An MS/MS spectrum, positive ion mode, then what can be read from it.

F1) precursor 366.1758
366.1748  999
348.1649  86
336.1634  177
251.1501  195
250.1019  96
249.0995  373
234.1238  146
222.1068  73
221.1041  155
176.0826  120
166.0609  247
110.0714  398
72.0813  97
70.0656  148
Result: Mass differences fit H2O to 348.1649. By mass alone: 166.0609 C7H8N3O2+, 110.0714 C5H8N3+, 72.0813 C4H10N+, 70.0656 C4H8N+. RT = 32 s

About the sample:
Sample origin: Pseudomonas psychrophila
Mass spectrometer: Q Exactive
Preparation in this study: Bacterial SPE extracts; C18 reversed-phase UHPLC, Thermo Q Exactive, positive polarity LC-MS/MS.
Study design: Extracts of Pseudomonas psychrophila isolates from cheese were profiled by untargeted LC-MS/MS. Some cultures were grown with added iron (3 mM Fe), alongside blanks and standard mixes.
Sample: method: C18 RP, positive, Q Exactive
Data set: Pseudomonas psychrophila strain JB418 W and M
MassIVE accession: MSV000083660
